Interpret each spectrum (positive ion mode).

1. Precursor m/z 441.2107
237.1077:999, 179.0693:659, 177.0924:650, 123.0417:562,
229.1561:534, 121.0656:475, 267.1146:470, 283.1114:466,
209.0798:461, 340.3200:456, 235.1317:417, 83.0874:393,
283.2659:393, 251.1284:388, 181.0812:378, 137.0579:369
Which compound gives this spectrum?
Likely formula C20H34O9 ([M+Na]+, ion C20H34NaO9+). This scan alone may not settle the call. Confidence 0.81. Elutes at 450 s.
Fragment ions: 251.1284 C14H19O4+ | 235.1317 C12H20NaO3+ | 229.1561 C14H22NaO+ | 209.0798 C9H14NaO4+ | 179.0693 C8H12NaO3+ | 177.0924 C11H13O2+ | 137.0579 C6H10NaO2+ | 123.0417 C5H8NaO2+ | 121.0656 C8H9O+

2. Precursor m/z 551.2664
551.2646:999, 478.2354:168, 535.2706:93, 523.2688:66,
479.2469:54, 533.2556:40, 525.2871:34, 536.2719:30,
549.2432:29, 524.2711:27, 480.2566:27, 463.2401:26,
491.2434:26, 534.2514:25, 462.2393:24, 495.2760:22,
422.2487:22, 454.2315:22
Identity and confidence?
Tentative composition C33H35N4O4+. Confidence 0.80. Elutes at 463 s.
Fragment ions: 551.2646 C33H35N4O4+ precursor | 533.2556 C33H33N4O3+ loss of H2O | 523.2688 C32H35N4O3+ loss of CO | 495.2760 C31H35N4O2+ loss of C2O2 | 491.2434 C31H31N4O2+ loss of C2H4O2 | 480.2566 C32H34NO3+ loss of CHN3O | 479.2469 C30H31N4O2+ loss of C3H4O2 | 478.2354 C30H30N4O2+• | 463.2401 C31H31N2O2+ loss of C2H4N2O2 | 462.2393 C27H32N3O4+ loss of C6H3N | 454.2315 C32H28N3+ loss of CH7NO4 | 422.2487 C30H32NO+

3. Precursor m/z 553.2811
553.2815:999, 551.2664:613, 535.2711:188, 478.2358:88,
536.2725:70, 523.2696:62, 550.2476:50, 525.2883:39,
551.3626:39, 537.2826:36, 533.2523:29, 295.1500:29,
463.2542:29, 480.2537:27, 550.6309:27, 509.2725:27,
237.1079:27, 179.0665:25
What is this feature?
Precursor loses H2O to 535.2711, CH2O to 523.2696. Elutes at 464 s.

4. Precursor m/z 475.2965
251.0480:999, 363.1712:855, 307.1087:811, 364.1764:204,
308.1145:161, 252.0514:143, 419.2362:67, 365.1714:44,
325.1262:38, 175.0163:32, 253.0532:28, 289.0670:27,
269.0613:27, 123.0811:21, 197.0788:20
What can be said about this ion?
Likely formula C28H43O4P ([M+H]+, ion C28H44O4P+). Likely class: Organic phosphoric acids and derivatives. Confidence 0.90. Elutes at 480 s.
Possible structures for C28H43O4P [M+H]+ (probability): bis(2,4-ditert-butylphenyl) hydrogen phosphate, CC(C)(C)c1ccc(OP(=O)(O)Oc2ccc(C(C)(C)C)cc2C(C)(C)C)c(C(C)(C)C)c1: 30% | bis(2,6-ditert-butylphenyl) hydrogen phosphate, CC(C)(C)c1cccc(C(C)(C)C)c1OP(=O)(O)Oc1c(C(C)(C)C)cccc1C(C)(C)C: 7% | CC(C)(C)CC(C)(C)c1ccc(OP(=O)(O)Oc2ccc(C(C)(C)CC(C)(C)C)cc2)cc1: 4% | bis(3,5-ditert-butylphenyl) hydrogen phosphate, CC(C)(C)c1cc(OP(=O)(O)Oc2cc(C(C)(C)C)cc(C(C)(C)C)c2)cc(C(C)(C)C)c1: 3% | none of these: 56%
Fragment ions: 419.2362 C24H36O4P+ loss of C4H8 | 363.1712 C20H28O4P+ | 307.1087 C16H20O4P+ | 251.0480 C12H12O4P+

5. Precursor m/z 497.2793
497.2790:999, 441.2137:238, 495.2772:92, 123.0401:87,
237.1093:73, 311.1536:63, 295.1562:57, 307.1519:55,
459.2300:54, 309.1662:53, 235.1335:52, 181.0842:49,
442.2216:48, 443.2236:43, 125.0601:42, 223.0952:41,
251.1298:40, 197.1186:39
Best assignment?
Tentative composition C24H41N4O5S+. This scan alone may not settle the call. Confidence 0.70. Elutes at 481 s.
Fragment ions: 443.2236 C24H33N3O3S+• | 311.1536 C14H23N4O2S+ | 307.1519 C21H23S+ | 235.1335 C14H19O3+ | 223.0952 C10H13N3O3+• | 197.1186 C11H17O3+ | 181.0842 C8H11N3O2+• | 125.0601 C7H9O2+ | 123.0401 C2H7N2O4+

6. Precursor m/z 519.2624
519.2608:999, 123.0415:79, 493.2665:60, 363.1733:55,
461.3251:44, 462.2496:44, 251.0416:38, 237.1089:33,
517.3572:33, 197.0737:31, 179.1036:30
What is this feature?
[M+Na]+ of C24H40N4O5S; best candidate, uncertain: Cc1c(C)c(S(=O)(=O)NC(N)=NCCCC(N)C(=O)OC(C)(C)C)c(C)c2c1OC(C)(C)CC2. Another ion of the same compound would help confirm this. Confidence 0.51. Elutes at 482 s.

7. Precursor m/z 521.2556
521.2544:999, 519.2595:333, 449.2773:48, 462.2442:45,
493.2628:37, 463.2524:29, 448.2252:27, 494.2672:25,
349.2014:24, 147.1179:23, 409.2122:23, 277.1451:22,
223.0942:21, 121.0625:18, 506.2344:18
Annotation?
Precursor loses CO to 493.2628. Fragments with one fitting formula: 147.1179 C11H15+. Elutes at 484 s.

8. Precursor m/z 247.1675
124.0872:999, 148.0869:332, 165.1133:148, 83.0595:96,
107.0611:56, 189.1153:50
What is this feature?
Tentative composition C12H19N6+. Confidence 0.74. Elutes at 517 s.
Fragment ions: 189.1153 C10H13N4+ loss of C2H6N2 | 165.1133 C8H13N4+ loss of C4H6N2 | 148.0869 C8H10N3+ loss of C4H9N3 | 124.0872 C6H10N3+ | 107.0611 C6H7N2+ | 83.0595 C4H7N2+

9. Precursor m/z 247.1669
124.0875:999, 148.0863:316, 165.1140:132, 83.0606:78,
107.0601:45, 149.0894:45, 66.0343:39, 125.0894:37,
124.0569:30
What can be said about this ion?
Tentative composition C12H19N6+. Confidence 0.74. Elutes at 551 s.
Fragment ions: 165.1140 C8H13N4+ loss of C4H6N2 | 148.0863 C8H10N3+ loss of C4H9N3 | 124.0875 C6H10N3+ | 107.0601 C6H7N2+ | 83.0606 C4H7N2+

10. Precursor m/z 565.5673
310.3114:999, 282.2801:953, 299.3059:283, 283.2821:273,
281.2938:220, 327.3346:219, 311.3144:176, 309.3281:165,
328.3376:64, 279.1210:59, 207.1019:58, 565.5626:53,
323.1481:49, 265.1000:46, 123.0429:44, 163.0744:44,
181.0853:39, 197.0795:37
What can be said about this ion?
Likely N-[2-(hexadecanoylamino)ethyl]octadecanamide, CCCCCCCCCCCCCCCCCC(=O)NCCNC(=O)CCCCCCCCCCCCCCC or a close isomer (C36H72N2O2, [M+H]+). This scan alone may not settle the call. Confidence 0.74. Elutes at 552 s.
Possible structures for C36H72N2O2 [M+H]+ (probability): N-[2-(hexadecanoylamino)ethyl]octadecanamide, CCCCCCCCCCCCCCCCCC(=O)NCCNC(=O)CCCCCCCCCCCCCCC: 74% | none of these: 26%
Fragment ions: 565.5626 C36H73N2O2+ precursor | 310.3114 C20H40NO+ | 309.3281 C20H41N2+ | 299.3059 C18H39N2O+ | 282.2801 C18H36NO+

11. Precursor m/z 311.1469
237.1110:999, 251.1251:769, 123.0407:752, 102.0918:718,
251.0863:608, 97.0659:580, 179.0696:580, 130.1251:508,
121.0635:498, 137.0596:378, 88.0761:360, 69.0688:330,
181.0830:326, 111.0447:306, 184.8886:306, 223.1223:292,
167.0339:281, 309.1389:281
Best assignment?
Tentative composition C14H24NaO6+. Confidence 0.74. Elutes at 553 s.
Fragment ions: 251.1251 C12H20NaO4+ loss of C2H4O2 | 237.1110 C11H18NaO4+ loss of C3H6O2 | 181.0830 C8H14NaO3+ | 179.0696 C8H12NaO3+ | 167.0339 C8H7O4+ | 137.0596 C8H9O2+ | 121.0635 C6H10NaO+ | 111.0447 C6H7O2+ | 97.0659 C6H9O+

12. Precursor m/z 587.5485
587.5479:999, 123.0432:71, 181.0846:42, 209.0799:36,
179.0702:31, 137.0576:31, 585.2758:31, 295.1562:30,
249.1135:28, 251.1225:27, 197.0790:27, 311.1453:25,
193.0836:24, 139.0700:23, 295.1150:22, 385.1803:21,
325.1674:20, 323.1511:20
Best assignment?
Tentative composition C36H72N2NaO2+. Another ion of the same compound would help confirm this. Elutes at 556 s.

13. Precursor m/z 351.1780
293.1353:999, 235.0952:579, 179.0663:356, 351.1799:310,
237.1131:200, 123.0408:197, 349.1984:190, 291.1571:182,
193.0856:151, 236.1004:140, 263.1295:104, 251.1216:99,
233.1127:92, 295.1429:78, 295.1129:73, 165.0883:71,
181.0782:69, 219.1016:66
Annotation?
Likely formula C17H28O6 ([M+Na]+, ion C17H28NaO6+). Confidence 0.81. Elutes at 571 s.
Fragment ions: 351.1799 C17H28NaO6+ precursor | 293.1353 C14H22NaO5+ loss of C3H6O | 291.1571 C15H24NaO4+ loss of C2H4O2 | 263.1295 C15H19O4+ loss of C2H9NaO2 | 237.1131 C13H17O4+ | 235.0952 C11H16NaO4+ | 193.0856 C11H13O3+ | 165.0883 C8H14NaO2+

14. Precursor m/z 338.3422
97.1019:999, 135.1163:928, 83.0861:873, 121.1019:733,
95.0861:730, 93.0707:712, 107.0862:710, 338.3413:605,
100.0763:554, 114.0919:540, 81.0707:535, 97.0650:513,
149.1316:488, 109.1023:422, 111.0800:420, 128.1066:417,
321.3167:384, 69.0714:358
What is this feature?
Likely formula C22H43NO ([M+H]+, ion C22H44NO+). Likely class: Fatty Acyls. Confidence 0.95. Elutes at 580 s.
Fragment ions: 338.3413 C22H44NO+ precursor | 321.3167 C22H41O+ loss of NH3 | 135.1163 C10H15+ | 128.1066 C7H14NO+ | 121.1019 C9H13+ | 114.0919 C6H12NO+ | 111.0800 C7H11O+ | 109.1023 C8H13+ | 107.0862 C8H11+ | 100.0763 C5H10NO+ | 97.1019 C7H13+ | 97.0650 C6H9O+ | 95.0861 C7H11+ | 93.0707 C7H9+ | 83.0861 C6H11+ | 81.0707 C6H9+

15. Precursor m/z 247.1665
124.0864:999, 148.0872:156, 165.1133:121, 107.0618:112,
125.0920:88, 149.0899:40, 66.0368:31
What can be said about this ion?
Tentative composition C12H19N6+. Confidence 0.74. Elutes at 581 s.
Fragment ions: 165.1133 C8H13N4+ loss of C4H6N2 | 148.0872 C8H10N3+ loss of C4H9N3 | 124.0864 C6H10N3+ | 107.0618 C6H7N2+

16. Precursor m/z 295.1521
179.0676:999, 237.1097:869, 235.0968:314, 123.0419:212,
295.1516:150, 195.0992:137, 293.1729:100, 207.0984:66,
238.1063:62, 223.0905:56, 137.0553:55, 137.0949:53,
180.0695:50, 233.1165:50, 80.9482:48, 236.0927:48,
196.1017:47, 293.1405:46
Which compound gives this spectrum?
Tentative composition C14H24NaO5+. Confidence 0.80. Elutes at 602 s.
Possible structures for C14H24O5 [M+Na]+ (probability): 1,2-bis[(4S)-2,2-dimethyl-1,3-dioxolan-4-yl]but-3-en-2-ol, C=CC(O)(CC1COC(C)(C)O1)C1COC(C)(C)O1: 16% | none of these: 84%
Fragment ions: 295.1516 C14H24NaO5+ precursor | 237.1097 C11H18NaO4+ loss of C3H6O | 207.0984 C10H16NaO3+ loss of C4H8O2 | 195.0992 C9H16NaO3+ | 179.0676 C8H12NaO3+ | 137.0949 C7H14NaO+ | 123.0419 C5H8NaO2+

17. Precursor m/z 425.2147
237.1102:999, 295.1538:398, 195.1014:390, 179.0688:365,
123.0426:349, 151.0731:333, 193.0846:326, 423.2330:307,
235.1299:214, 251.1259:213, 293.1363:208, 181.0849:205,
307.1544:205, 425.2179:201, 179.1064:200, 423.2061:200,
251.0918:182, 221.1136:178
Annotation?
Likely formula C20H34O8 ([M+Na]+, ion C20H34NaO8+). Confidence 0.89. Elutes at 604 s.
Fragment ions: 425.2179 C20H34NaO8+ precursor | 293.1363 C14H22NaO5+ | 251.1259 C12H20NaO4+ | 237.1102 C11H18NaO4+ | 235.1299 C12H20NaO3+ | 195.1014 C11H15O3+ | 193.0846 C9H14NaO3+ | 181.0849 C8H14NaO3+ | 179.1064 C11H15O2+ | 179.0688 C8H12NaO3+ | 151.0731 C7H12NaO2+ | 123.0426 C5H8NaO2+

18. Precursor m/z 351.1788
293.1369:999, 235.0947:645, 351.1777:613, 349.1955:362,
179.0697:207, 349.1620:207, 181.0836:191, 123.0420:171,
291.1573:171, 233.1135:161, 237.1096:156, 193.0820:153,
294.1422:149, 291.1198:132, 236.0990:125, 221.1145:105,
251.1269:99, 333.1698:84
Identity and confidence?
Likely formula C17H28O6 ([M+Na]+, ion C17H28NaO6+). Confidence 0.82. Elutes at 604 s.
Fragment ions: 351.1777 C17H28NaO6+ precursor | 333.1698 C17H26NaO5+ loss of H2O | 293.1369 C14H22NaO5+ loss of C3H6O | 291.1573 C15H24NaO4+ loss of C2H4O2 | 291.1198 C14H20NaO5+ loss of C3H8O | 237.1096 C11H18NaO4+ | 235.0947 C11H16NaO4+ | 221.1145 C11H18NaO3+ | 181.0836 C8H14NaO3+ | 179.0697 C10H11O3+ | 123.0420 C5H8NaO2+

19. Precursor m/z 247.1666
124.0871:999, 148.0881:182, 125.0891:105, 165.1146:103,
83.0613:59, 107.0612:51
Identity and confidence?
Tentative composition C12H19N6+. Confidence 0.74. Elutes at 614 s.
Fragment ions: 165.1146 C8H13N4+ loss of C4H6N2 | 148.0881 C8H10N3+ loss of C4H9N3 | 124.0871 C6H10N3+ | 107.0612 C6H7N2+ | 83.0613 C4H7N2+

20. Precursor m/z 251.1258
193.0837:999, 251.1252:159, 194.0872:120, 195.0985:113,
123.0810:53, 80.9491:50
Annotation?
Likely formula C12H20O4 ([M+Na]+, ion C12H20NaO4+). Confidence 0.73. Elutes at 631 s.
Fragment ions: 251.1252 C12H20NaO4+ precursor | 195.0985 C9H16NaO3+ loss of C3H4O | 193.0837 C9H14NaO3+ loss of C3H6O | 123.0810 C8H11O+

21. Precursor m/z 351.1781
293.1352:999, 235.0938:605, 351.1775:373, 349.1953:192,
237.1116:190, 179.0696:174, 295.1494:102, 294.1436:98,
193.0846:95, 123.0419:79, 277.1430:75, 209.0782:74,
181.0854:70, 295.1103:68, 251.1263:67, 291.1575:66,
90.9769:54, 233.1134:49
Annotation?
Likely formula C17H28O6 ([M+Na]+, ion C17H28NaO6+). Confidence 0.83. Elutes at 633 s.
Fragment ions: 351.1775 C17H28NaO6+ precursor | 293.1352 C14H22NaO5+ loss of C3H6O | 291.1575 C15H24NaO4+ loss of C2H4O2 | 251.1263 C12H20NaO4+ | 235.0938 C11H16NaO4+ | 209.0782 C9H14NaO4+ | 193.0846 C9H14NaO3+ | 181.0854 C10H13O3+ | 123.0419 C5H8NaO2+

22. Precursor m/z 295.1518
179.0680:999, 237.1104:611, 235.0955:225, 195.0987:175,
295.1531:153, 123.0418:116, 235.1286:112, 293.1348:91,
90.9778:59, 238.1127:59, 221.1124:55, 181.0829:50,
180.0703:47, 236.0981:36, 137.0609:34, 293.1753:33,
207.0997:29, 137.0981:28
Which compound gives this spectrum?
Tentative composition C14H24NaO5+. Confidence 0.80. Elutes at 634 s.
Possible structures for C14H24O5 [M+Na]+ (probability): 1,2-bis[(4S)-2,2-dimethyl-1,3-dioxolan-4-yl]but-3-en-2-ol, C=CC(O)(CC1COC(C)(C)O1)C1COC(C)(C)O1: 16% | none of these: 84%
Fragment ions: 295.1531 C14H24NaO5+ precursor | 237.1104 C11H18NaO4+ loss of C3H6O | 235.0955 C11H16NaO4+ loss of C3H8O | 195.0987 C9H16NaO3+ | 181.0829 C8H14NaO3+ | 179.0680 C8H12NaO3+ | 123.0418 C5H8NaO2+

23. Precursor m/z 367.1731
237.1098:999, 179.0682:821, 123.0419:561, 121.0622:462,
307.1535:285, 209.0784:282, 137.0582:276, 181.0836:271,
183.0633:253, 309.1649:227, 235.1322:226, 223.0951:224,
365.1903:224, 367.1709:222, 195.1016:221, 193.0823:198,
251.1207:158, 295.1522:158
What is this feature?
Likely formula C17H28O7 ([M+Na]+, ion C17H28NaO7+). This scan alone may not settle the call. Confidence 0.79. Elutes at 635 s.
Fragment ions: 367.1709 C17H28NaO7+ precursor | 307.1535 C15H24NaO5+ loss of C2H4O2 | 295.1522 C14H24NaO5+ loss of C3H4O2 | 237.1098 C11H18NaO4+ | 235.1322 C12H20NaO3+ | 223.0951 C10H16NaO4+ | 209.0784 C9H14NaO4+ | 195.1016 C11H15O3+ | 183.0633 C7H12NaO4+ | 181.0836 C8H14NaO3+ | 179.0682 C8H12NaO3+ | 137.0582 C6H10NaO2+ | 123.0419 C5H8NaO2+ | 121.0622 C6H10NaO+

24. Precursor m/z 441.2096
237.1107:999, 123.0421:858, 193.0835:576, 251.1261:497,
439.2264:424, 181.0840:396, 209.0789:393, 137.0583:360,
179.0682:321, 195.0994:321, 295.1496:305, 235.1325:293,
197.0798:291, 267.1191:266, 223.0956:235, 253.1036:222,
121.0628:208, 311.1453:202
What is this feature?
Likely formula C20H34O9 ([M+Na]+, ion C20H34NaO9+). This scan alone may not settle the call. Confidence 0.80. Elutes at 639 s.
Fragment ions: 311.1453 C14H24NaO6+ | 253.1036 C11H18NaO5+ | 251.1261 C12H20NaO4+ | 237.1107 C11H18NaO4+ | 223.0956 C10H16NaO4+ | 209.0789 C9H14NaO4+ | 197.0798 C8H14NaO4+ | 195.0994 C9H16NaO3+ | 193.0835 C9H14NaO3+ | 181.0840 C8H14NaO3+ | 179.0682 C8H12NaO3+ | 137.0583 C6H10NaO2+ | 123.0421 C5H8NaO2+ | 121.0628 C6H10NaO+

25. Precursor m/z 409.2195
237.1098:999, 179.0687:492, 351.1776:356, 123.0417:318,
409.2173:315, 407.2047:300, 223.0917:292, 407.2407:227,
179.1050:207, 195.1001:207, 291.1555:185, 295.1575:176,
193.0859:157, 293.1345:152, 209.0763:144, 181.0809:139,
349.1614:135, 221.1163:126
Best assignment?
Tentative composition C20H34NaO7+. This spectrum alone may not be enough to confirm it. Confidence 0.59. Elutes at 652 s.
Fragment ions: 409.2173 C20H34NaO7+ precursor | 351.1776 C17H28NaO6+ loss of C3H6O | 349.1614 C17H26NaO6+ loss of C3H8O | 291.1555 C15H24NaO4+ | 237.1098 C11H18NaO4+ | 195.1001 C9H16NaO3+ | 193.0859 C11H13O3+ | 179.1050 C9H16NaO2+ | 179.0687 C8H12NaO3+ | 123.0417 C5H8NaO2+

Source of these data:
Organism: Ceratotherium simum simum
Mass spectrometer: maXis
Preparation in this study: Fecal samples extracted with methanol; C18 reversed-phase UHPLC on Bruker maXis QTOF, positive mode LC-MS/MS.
Material: feces
Extract: methanol
Method: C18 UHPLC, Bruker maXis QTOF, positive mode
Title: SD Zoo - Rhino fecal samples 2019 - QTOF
Tags: rhino, transition, fecal metabolome
